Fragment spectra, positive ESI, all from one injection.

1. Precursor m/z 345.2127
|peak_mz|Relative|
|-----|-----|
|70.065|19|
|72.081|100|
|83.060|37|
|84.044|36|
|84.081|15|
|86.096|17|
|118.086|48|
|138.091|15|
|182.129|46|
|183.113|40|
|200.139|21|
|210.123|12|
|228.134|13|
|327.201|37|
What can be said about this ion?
[M+H]+ of C15H28N4O5; a weak lead is Gln-Val-Val, CC(C)C(NC(=O)C(NC(=O)C(N)CCC(N)=O)C(C)C)C(=O)O or something close to it. Likely class: Polypeptides. tR 189 s.
Possible structures for C15H28N4O5 [M+H]+ (probability): Gln-Val-Val, CC(C)C(NC(=O)C(NC(=O)C(N)CCC(N)=O)C(C)C)C(=O)O 0.39 | none of these 0.61
Peak assignments: 70.065 C4H8N+ | 72.081 C4H10N+ | 83.060 C4H7N2+ | 84.044 C4H6NO+ | 84.081 C5H10N+ | 86.096 C5H12N+ | 118.086 C5H12NO2+ | 138.091 C8H12NO+ | 182.129 C9H16N3O+ | 183.113 C9H15N2O2+ | 200.139 C9H18N3O2+ | 210.123 C10H16N3O2+ | 228.134 C10H18N3O3+ | 327.201 C15H27N4O4+ (loss of H2O)

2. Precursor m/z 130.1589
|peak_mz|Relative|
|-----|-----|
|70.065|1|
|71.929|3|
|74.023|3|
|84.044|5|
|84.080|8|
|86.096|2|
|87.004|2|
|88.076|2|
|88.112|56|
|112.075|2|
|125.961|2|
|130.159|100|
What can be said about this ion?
Best ion formula, uncertain: C8H20N+. tR 187 s.
Peak assignments: 88.112 C5H14N+ (loss of C3H6) | 130.159 C8H20N+ precursor

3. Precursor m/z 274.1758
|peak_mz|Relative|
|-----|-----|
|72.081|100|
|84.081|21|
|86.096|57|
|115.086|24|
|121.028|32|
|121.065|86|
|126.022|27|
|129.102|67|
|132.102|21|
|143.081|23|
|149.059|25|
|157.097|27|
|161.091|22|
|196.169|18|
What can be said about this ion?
Best ion formula, uncertain: C12H24N3O4+. Likely class: Carboxylic acids and derivatives. tR 193 s.
Possible structures for C12H23N3O4 [M+H]+ (probability): Gly-Val-Val, CC(C)C(NC(=O)C(NC(=O)CN)C(C)C)C(=O)O 0.07 | Ala-Ala-Leu, CC(C)CC(NC(=O)C(C)NC(=O)C(C)N)C(=O)O 0.05 | CCC(C)C(NC(=O)C(CCCN)NC=O)C(=O)O (in silico) 0.03 | none of these 0.85
Peak assignments: 72.081 C4H10N+ | 84.081 C5H10N+ | 86.096 C5H12N+ | 115.086 C5H11N2O+ | 121.028 C7H5O2+ | 121.065 C8H9O+ | 129.102 C6H13N2O+ | 132.102 C6H14NO2+ | 143.081 C6H11N2O2+ | 149.059 C9H9O2+ | 157.097 C7H13N2O2+ | 161.091 C6H13N2O3+

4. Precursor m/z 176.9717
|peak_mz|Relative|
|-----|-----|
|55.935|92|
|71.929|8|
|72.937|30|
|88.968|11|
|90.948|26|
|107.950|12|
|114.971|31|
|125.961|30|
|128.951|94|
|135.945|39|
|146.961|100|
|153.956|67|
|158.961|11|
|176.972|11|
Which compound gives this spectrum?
Likely inorganic or metal-containing ion. tR 170 s.

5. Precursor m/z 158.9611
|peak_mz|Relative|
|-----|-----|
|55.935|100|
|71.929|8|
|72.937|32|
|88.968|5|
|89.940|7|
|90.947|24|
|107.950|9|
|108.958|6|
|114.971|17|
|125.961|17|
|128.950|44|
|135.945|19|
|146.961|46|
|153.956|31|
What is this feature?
Likely inorganic or metal-containing ion. tR 163 s.

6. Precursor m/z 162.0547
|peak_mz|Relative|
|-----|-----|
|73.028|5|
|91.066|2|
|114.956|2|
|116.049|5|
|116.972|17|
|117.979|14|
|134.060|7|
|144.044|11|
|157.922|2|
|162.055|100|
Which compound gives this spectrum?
C9H8NO2+; most likely C9H7NO2 as [M+H]+. No structure assigned. tR 169 s.

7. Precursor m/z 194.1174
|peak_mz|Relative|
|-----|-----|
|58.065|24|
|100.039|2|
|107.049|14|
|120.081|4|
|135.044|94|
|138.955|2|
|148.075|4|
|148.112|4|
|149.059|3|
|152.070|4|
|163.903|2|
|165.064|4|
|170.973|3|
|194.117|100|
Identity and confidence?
Tentatively (4-carboxyphenyl)methyl-trimethylazanium, C[N+](C)(C)Cc1ccc(C(=O)O)cc1 (C11H16NO2, [M]+). tR 175 s.
Possible structures for C11H16NO2 [M]+ (probability): (4-carboxyphenyl)methyl-trimethylazanium, C[N+](C)(C)Cc1ccc(C(=O)O)cc1 0.56 | (3-carboxyphenyl)methyl-trimethylazanium, C[N+](C)(C)Cc1cccc(C(=O)O)c1 0.06 | none of these 0.38
Peak assignments: 58.065 C3H8N+ | 107.049 C7H7O+ (loss of C4H9NO) | 120.081 C8H10N+ (loss of C3H6O2) | 135.044 C8H7O2+ (loss of C3H9N) | 148.075 C9H10NO+ (loss of C2H6O) | 148.112 C10H14N+ (loss of CH2O2) | 152.070 C8H10NO2+ (loss of C3H6) | 194.117 C11H16NO2+ precursor

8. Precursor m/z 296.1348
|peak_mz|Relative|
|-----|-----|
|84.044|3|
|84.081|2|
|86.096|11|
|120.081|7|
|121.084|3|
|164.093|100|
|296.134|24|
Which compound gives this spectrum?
Tentatively N6,N6-Dimethyladenosine, CN(C)c1ncnc2c1ncn2C1OC(CO)C(O)C1O (C12H17N5O4, [M+H]+). Likely class: Purine nucleosides. tR 193 s.
Possible structures for C12H17N5O4 [M+H]+ (probability): N6,N6-Dimethyladenosine, CN(C)c1ncnc2c1ncn2C1OC(CO)C(O)C1O 0.57 | none of these 0.43
Peak assignments: 86.096 C5H12N+ | 120.081 C8H10N+ | 164.093 C7H10N5+ | 296.134 C12H18N5O4+ precursor

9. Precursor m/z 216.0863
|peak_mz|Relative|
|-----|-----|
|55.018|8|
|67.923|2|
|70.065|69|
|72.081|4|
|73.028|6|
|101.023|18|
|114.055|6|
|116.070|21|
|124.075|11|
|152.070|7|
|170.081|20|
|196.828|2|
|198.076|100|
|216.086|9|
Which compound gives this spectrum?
[M+H]+ of C9H13NO5, probably Succinyl-L-proline, O=C(O)CCC(=O)N1CCCC1C(=O)O. tR 172 s.
Possible structures for C9H13NO5 [M+H]+ (probability): Succinyl-L-proline, O=C(O)CCC(=O)N1CCCC1C(=O)O 0.78 | none of these 0.22
Peak assignments: 55.018 C3H3O+ | 70.065 C4H8N+ pyrrolinium (proline/pyrrolidine immonium) | 73.028 C3H5O2+ | 101.023 C4H5O3+ (piece *C(=O)CCC(=O)O) | 114.055 C5H8NO2+ (piece *N1CCCC1C(=O)O) | 116.070 C5H10NO2+ (piece *N1CCCC1C(=O)O) | 124.075 C7H10NO+ (loss of C2H4O4) | 152.070 C8H10NO2+ (loss of CH2O2 + H2O) | 170.081 C8H12NO3+ (loss of CH2O2) | 198.076 C9H12NO4+ (loss of H2O) | 216.086 C9H14NO5+ precursor

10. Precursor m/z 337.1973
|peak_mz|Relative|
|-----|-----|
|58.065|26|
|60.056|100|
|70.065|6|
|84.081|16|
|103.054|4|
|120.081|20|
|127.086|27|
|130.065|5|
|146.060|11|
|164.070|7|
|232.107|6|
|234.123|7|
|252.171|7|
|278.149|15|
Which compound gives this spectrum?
By mass alone: 130.065 C9H8N+, 127.086 C6H11N2O+, 120.081 C8H10N+, 84.081 C5H10N+, 70.065 C4H8N+, 58.065 C3H8N+. Formula candidates: C15H25N6O3+, score 0.23. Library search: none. tR 178 s.

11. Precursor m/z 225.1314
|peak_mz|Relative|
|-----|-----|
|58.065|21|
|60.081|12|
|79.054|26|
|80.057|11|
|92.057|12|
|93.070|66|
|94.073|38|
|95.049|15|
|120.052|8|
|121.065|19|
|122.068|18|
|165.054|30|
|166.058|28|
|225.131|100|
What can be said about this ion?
Neutral losses: C3H9N to 166.058. By mass alone: 121.065 C8H9O+, 95.049 C6H7O+, 93.070 C7H9+, 79.054 C6H7+, 60.081 C3H10N+, 58.065 C3H8N+. Formula: undetermined. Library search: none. tR 174 s.

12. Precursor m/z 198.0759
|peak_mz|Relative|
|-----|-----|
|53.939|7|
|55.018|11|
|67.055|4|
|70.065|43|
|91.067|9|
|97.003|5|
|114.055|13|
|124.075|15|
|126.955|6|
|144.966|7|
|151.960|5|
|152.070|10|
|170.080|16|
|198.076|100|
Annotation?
[M+H-H2O]+ of C9H13NO5, probably Succinyl-L-proline, O=C(O)CCC(=O)N1CCCC1C(=O)O. tR 173 s.
Possible structures for C9H13NO5 [M+H-H2O]+ (probability): Succinyl-L-proline, O=C(O)CCC(=O)N1CCCC1C(=O)O 0.76 | none of these 0.24
Peak assignments: 55.018 C3H3O+ | 67.055 C5H7+ | 70.065 C4H8N+ pyrrolinium (proline/pyrrolidine immonium) | 114.055 C5H8NO2+ (piece *N1CCCC1C(=O)O) | 124.075 C7H10NO+ (loss of C2H2O3) | 152.070 C8H10NO2+ (loss of CH2O2) | 170.080 C8H12NO3+ (loss of CO) | 198.076 C9H12NO4+ precursor

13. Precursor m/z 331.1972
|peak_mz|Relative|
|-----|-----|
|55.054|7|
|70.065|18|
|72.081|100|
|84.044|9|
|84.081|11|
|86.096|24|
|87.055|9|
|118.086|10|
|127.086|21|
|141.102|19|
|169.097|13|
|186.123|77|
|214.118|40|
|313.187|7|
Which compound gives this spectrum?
[M+H]+ of C14H26N4O5; a weak lead is Asn-Val-Val, CC(C)C(NC(=O)C(NC(=O)C(N)CC(N)=O)C(C)C)C(=O)O or something close to it. tR 191 s.
Possible structures for C14H26N4O5 [M+H]+ (probability): Asn-Val-Val, CC(C)C(NC(=O)C(NC(=O)C(N)CC(N)=O)C(C)C)C(=O)O 0.35 | Gln-Ala-Leu, CC(C)CC(NC(=O)C(C)NC(=O)C(N)CCC(N)=O)C(=O)O 0.04 | none of these 0.61
Peak assignments: 55.054 C4H7+ | 70.065 C4H8N+ | 72.081 C4H10N+ | 84.044 C4H6NO+ | 84.081 C5H10N+ | 86.096 C5H12N+ | 87.055 C3H7N2O+ | 118.086 C5H12NO2+ | 127.086 C6H11N2O+ | 141.102 C7H13N2O+ | 169.097 C8H13N2O2+ | 186.123 C8H16N3O2+ | 214.118 C9H16N3O3+ | 313.187 C14H25N4O4+ (loss of H2O)

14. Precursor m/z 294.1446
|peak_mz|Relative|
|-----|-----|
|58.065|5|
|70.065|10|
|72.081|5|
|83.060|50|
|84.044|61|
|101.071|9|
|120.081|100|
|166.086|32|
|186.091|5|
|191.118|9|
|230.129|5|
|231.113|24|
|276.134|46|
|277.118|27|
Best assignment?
[M+H]+ of C14H19N3O4; a weak lead is Gln-Phe, NC(=O)CCC(N)C(=O)NC(Cc1ccccc1)C(=O)O or something close to it. Likely class: Carboxylic acids and derivatives. tR 182 s.
Possible structures for C14H19N3O4 [M+H]+ (probability): Gln-Phe, NC(=O)CCC(N)C(=O)NC(Cc1ccccc1)C(=O)O 0.70 | none of these 0.30
Peak assignments: 58.065 C3H8N+ | 70.065 C4H8N+ | 72.081 C4H10N+ | 83.060 C4H7N2+ | 84.044 C4H6NO+ | 101.071 C4H9N2O+ | 120.081 C8H10N+ | 166.086 C9H12NO2+ | 186.091 C12H12NO+ | 191.118 C11H15N2O+ | 230.129 C13H16N3O+ (loss of CH2O2 + H2O) | 231.113 C13H15N2O2+ (loss of CH5NO2) | 276.134 C14H18N3O3+ (loss of H2O) | 277.118 C14H17N2O4+ (loss of NH3)

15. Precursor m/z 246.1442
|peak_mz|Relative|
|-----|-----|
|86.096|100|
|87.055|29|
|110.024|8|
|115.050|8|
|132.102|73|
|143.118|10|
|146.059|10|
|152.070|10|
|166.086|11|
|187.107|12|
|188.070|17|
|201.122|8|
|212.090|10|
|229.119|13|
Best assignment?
C10H20N3O4+; most likely C10H19N3O4 as [M+H]+. No structure assigned. Likely class: Carboxylic acids and derivatives. tR 173 s.
Possible structures for C10H19N3O4 [M+H]+ (probability): Asn-Leu, CC(C)CC(NC(=O)C(N)CC(N)=O)C(=O)O 0.17 | Asparaginyl-Isoleucine, CCC(C)C(NC(=O)C(N)CC(N)=O)C(=O)O 0.09 | none of these 0.74
Peak assignments: 86.096 C5H12N+ | 87.055 C3H7N2O+ | 110.024 C5H4NO2+ | 115.050 C4H7N2O2+ | 132.102 C6H14NO2+ | 143.118 C7H15N2O+ | 146.059 C9H8NO+ | 152.070 C8H10NO2+ (loss of C2H10N2O2) | 166.086 C9H12NO2+ (loss of CH8N2O2) | 187.107 C8H15N2O3+ (loss of C2H5NO)

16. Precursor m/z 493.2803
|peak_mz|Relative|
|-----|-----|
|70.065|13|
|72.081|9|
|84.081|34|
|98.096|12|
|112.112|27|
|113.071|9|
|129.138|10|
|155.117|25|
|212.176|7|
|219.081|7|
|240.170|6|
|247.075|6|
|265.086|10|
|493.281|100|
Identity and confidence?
[M+H]+ of C28H36N4O4; a weak lead is O=C1CC2NCCCNCCCCN(CCCN1)C(=O)C1c3c(cccc32)OC1c1ccc(O)cc1 or something close to it. tR 197 s.
Possible structures for C28H36N4O4 [M+H]+ (probability): O=C1C2c3cc(ccc3OC2c2ccc(O)cc2)C2CC(O)=NCCCN1CCCCNCCCN2 0.30 | O=C1CC2NCCCNCCCCN(CCCN1)C(=O)C1c3c(cccc32)OC1c1ccc(O)cc1 0.18 | O=C1CC2NCCCNCCCCN(CCCN1)C(=O)C=Cc1ccc(O)c(c1)Oc1ccc2cc1 0.08 | none of these 0.44
Peak assignments: 70.065 C4H8N+ | 72.081 C4H10N+ | 84.081 C5H10N+ | 98.096 C6H12N+ | 112.112 C7H14N+ | 113.071 C5H9N2O+ | 129.138 C7H17N2+ | 155.117 C8H15N2O+ | 212.176 C11H22N3O+ | 240.170 C12H22N3O2+ | 247.075 C17H11O2+ | 265.086 C17H13O3+ | 493.281 C28H37N4O4+ precursor

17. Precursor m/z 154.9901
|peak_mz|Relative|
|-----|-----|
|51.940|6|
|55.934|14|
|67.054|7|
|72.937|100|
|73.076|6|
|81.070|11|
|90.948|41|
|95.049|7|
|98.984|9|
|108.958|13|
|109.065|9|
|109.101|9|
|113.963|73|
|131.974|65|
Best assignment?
Likely inorganic or metal-containing ion. tR 185 s.

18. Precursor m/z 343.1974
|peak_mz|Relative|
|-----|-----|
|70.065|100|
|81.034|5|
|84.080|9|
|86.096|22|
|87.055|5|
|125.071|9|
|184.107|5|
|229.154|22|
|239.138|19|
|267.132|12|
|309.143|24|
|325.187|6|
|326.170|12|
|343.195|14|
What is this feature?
[M+H]+ of C15H26N4O5; a weak lead is Asn-Pro-Ile, CCC(C)C(NC(=O)C1CCCN1C(=O)C(N)CC(N)=O)C(=O)O or something close to it. tR 199 s.
Possible structures for C15H26N4O5 [M+H]+ (probability): Asn-Pro-Ile, CCC(C)C(NC(=O)C1CCCN1C(=O)C(N)CC(N)=O)C(=O)O 0.14 | Asn-Pro-Leu, CC(C)CC(NC(=O)C1CCCN1C(=O)C(N)CC(N)=O)C(=O)O 0.08 | none of these 0.78
Peak assignments: 70.065 C4H8N+ | 81.034 C5H5O+ | 84.080 C5H10N+ | 86.096 C5H12N+ | 87.055 C3H7N2O+ | 125.071 C6H9N2O+ | 184.107 C8H14N3O2+ | 229.154 C11H21N2O3+ | 239.138 C12H19N2O3+ | 267.132 C13H19N2O4+ (loss of C2H8N2O) | 325.187 C15H25N4O4+ (loss of H2O) | 326.170 C15H24N3O5+ (loss of NH3) | 343.195 C15H27N4O5+ precursor

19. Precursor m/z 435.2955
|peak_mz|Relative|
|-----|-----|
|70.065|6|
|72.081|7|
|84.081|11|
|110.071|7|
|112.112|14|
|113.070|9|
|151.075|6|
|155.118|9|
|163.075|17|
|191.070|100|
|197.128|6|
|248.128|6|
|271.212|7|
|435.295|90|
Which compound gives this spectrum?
Formula candidates: C23H39N4O4+, score 0.75. Top candidate: [M+H]+ of C23H38N4O4. If C23H39N4O4+: fragments: 271.212 C13H27N4O2+, 248.128 C14H18NO3+, 197.128 C10H17N2O2+, 191.070 C11H11O3+, 163.075 C10H11O2+, 155.118 C8H15N2O+, 151.075 C9H11O2+, 113.070 C5H9N2O+, 112.112 C7H14N+, 110.071 C5H8N3+, 84.081 C5H10N+, 72.081 C4H10N+, 70.065 C4H8N+. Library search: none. tR 189 s.

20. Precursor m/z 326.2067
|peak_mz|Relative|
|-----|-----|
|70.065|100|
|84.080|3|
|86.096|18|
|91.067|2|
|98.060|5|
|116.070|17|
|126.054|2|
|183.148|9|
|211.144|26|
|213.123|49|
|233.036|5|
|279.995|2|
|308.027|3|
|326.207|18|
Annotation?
[M+H]+ of C16H27N3O4; a weak lead is Ile-Pro-Pro, CCC(C)C(N)C(=O)N1CCCC1C(=O)N1CCCC1C(=O)O or something close to it. Likely class: Polypeptides. tR 195 s.
Possible structures for C16H27N3O4 [M+H]+ (probability): Ile-Pro-Pro, CCC(C)C(N)C(=O)N1CCCC1C(=O)N1CCCC1C(=O)O 0.56 | Leu-Pro-Pro, CC(C)CC(N)C(=O)N1CCCC1C(=O)N1CCCC1C(=O)O 0.13 | none of these 0.31
Peak assignments: 70.065 C4H8N+ | 86.096 C5H12N+ | 98.060 C5H8NO+ | 116.070 C5H10NO2+ | 183.148 C10H19N2O+ | 211.144 C11H19N2O2+ | 213.123 C10H17N2O3+ | 326.207 C16H28N3O4+ precursor

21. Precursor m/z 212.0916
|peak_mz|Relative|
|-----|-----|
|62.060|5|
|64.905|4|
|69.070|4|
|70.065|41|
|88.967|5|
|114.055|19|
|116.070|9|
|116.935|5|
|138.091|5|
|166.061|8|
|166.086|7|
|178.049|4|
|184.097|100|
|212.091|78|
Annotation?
Tentatively 1-(4-carboxybutanoyl)pyrrolidine-2-carboxylic acid, O=C(O)CCCC(=O)N1CCCC1C(=O)O (C10H15NO5, [M+H-H2O]+). Likely class: Carboxylic acids and derivatives. tR 199 s.
Possible structures for C10H15NO5 [M+H-H2O]+ (probability): 1-(4-carboxybutanoyl)pyrrolidine-2-carboxylic acid, O=C(O)CCCC(=O)N1CCCC1C(=O)O 0.65 | none of these 0.35
Peak assignments: 62.060 C2H8NO+ | 69.070 C5H9+ | 70.065 C4H8N+ | 114.055 C5H8NO2+ (loss of C5H6O2) | 116.070 C5H10NO2+ (loss of C5H4O2) | 138.091 C8H12NO+ (loss of C2H2O3) | 166.086 C9H12NO2+ (loss of CH2O2) | 178.049 C9H8NO3+ (loss of CH6O) | 184.097 C9H14NO3+ (loss of CO) | 212.091 C10H14NO4+ precursor

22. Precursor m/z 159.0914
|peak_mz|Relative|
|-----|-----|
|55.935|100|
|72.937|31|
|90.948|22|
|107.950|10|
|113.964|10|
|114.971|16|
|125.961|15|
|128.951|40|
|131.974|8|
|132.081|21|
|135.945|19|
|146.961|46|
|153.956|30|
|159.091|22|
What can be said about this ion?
Likely inorganic or metal-containing ion. tR 174 s.

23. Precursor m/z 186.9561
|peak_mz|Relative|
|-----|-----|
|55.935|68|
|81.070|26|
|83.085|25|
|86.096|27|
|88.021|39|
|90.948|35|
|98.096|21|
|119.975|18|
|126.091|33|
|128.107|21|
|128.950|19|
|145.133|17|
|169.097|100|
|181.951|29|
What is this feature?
Reads as iron adduct ion (FeC4H5NO4+). tR 180 s.

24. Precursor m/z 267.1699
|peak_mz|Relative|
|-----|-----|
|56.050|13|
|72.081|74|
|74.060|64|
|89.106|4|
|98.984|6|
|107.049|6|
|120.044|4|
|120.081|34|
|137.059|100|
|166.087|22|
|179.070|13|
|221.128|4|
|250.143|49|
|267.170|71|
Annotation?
Tentatively COc1cc(CCC(=O)NCCCCN)ccc1O (C14H22N2O3, [M+H]+). tR 189 s.
Possible structures for C14H22N2O3 [M+H]+ (probability): COc1cc(CCC(=O)NCCCCN)ccc1O 0.53 | COc1ccc(CCC(=O)NCCCCN)cc1O (in silico) 0.03 | none of these 0.44
Peak assignments: 56.050 C3H6N+ | 72.081 C4H10N+ | 74.060 C3H8NO+ | 107.049 C7H7O+ | 120.081 C8H10N+ | 137.059 C8H9O2+ | 166.087 C9H12NO2+ | 179.070 C10H11O3+ (loss of C4H12N2) | 221.128 C12H17N2O2+ (loss of C2H6O) | 250.143 C14H20NO3+ (loss of NH3) | 267.170 C14H23N2O3+ precursor

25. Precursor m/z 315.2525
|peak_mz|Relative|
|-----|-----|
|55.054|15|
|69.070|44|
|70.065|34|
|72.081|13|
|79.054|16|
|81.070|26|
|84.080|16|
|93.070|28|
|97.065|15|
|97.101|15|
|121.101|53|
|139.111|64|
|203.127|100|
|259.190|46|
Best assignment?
Neutral losses: C4H8 to 259.190. By mass alone: 139.111 C9H15O+, 97.101 C7H13+, 97.065 C6H9O+, 93.070 C7H9+, 84.080 C5H10N+, 81.070 C6H9+, 79.054 C6H7+, 72.081 C4H10N+, 70.065 C4H8N+, 69.070 C5H9+, 55.054 C4H7+. Formula: undetermined. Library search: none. tR 193 s.

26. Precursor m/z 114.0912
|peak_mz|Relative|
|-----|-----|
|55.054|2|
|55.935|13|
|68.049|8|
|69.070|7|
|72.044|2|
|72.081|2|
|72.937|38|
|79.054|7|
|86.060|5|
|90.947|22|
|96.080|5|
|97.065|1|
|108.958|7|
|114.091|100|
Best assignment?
C6H12NO+; most likely C6H11NO as [M+H]+. No structure assigned. tR 170 s.

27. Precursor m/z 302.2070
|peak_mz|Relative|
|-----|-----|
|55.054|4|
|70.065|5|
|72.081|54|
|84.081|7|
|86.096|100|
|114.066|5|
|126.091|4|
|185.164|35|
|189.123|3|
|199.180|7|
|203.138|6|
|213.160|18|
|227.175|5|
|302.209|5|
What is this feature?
[M+H]+ of C14H27N3O4; a weak lead is Ile-Val-Ala, CCC(C)C(N)C(=O)NC(C(=O)NC(C)C(=O)O)C(C)C or something close to it. Likely class: Polypeptides. tR 199 s.
Possible structures for C14H27N3O4 [M+H]+ (probability): Ile-Val-Ala, CCC(C)C(N)C(=O)NC(C(=O)NC(C)C(=O)O)C(C)C 0.24 | Val-Ile-Ala, CCC(C)C(NC(=O)C(N)C(C)C)C(=O)NC(C)C(=O)O 0.04 | Leu-Val-Ala, CC(C)CC(N)C(=O)NC(C(=O)NC(C)C(=O)O)C(C)C 0.03 | none of these 0.69
Peak assignments: 55.054 C4H7+ | 70.065 C4H8N+ | 72.081 C4H10N+ | 84.081 C5H10N+ | 86.096 C5H12N+ | 114.066 C4H8N3O+ | 185.164 C10H21N2O+ | 199.180 C11H23N2O+ | 203.138 C9H19N2O3+ (loss of C5H9NO) | 213.160 C11H21N2O2+ (loss of C3H7NO2) | 227.175 C12H23N2O2+ (loss of C2H5NO2) | 302.209 C14H28N3O4+ precursor

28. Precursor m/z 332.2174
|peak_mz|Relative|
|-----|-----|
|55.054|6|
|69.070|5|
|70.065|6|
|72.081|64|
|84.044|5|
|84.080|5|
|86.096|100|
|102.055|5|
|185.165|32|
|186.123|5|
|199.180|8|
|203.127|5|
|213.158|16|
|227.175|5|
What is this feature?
C15H30N3O5+; most likely C15H29N3O5 as [M+H]+. No structure assigned. Likely class: Polypeptides. tR 192 s.
Possible structures for C15H29N3O5 [M+H]+ (probability): Ile-Ile-Ser, CCC(C)C(N)C(=O)NC(C(=O)NC(CO)C(=O)O)C(C)CC 0.09 | Ile-Leu-Ser, CCC(C)C(N)C(=O)NC(CC(C)C)C(=O)NC(CO)C(=O)O 0.08 | Leu-Ile-Ser, CCC(C)C(NC(=O)C(N)CC(C)C)C(=O)NC(CO)C(=O)O 0.07 | Leu-Leu-Ser, CC(C)CC(N)C(=O)NC(CC(C)C)C(=O)NC(CO)C(=O)O 0.05 | none of these 0.71
Peak assignments: 55.054 C4H7+ | 69.070 C5H9+ | 70.065 C4H8N+ | 72.081 C4H10N+ | 84.044 C4H6NO+ | 84.080 C5H10N+ | 86.096 C5H12N+ | 102.055 C4H8NO2+ | 185.165 C10H21N2O+ | 186.123 C8H16N3O2+ | 199.180 C11H23N2O+ | 203.127 C10H19O4+ | 213.158 C11H21N2O2+ | 227.175 C12H23N2O2+

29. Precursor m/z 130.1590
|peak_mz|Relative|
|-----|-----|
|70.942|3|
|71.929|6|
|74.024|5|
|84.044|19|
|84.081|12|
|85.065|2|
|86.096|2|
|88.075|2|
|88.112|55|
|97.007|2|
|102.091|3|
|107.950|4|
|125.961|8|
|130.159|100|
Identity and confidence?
Best ion formula, uncertain: C8H20N+. Likely class: Organonitrogen compounds. tR 165 s.
Peak assignments: 86.096 C5H12N+ (loss of C3H8) | 88.112 C5H14N+ (loss of C3H6) | 130.159 C8H20N+ precursor

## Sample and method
Species: Mus musculus
MS platform: Q Exactive
Sample metadata: extract: 70% methanol; material: feces
Title: BAAT knockout mouse metabolome
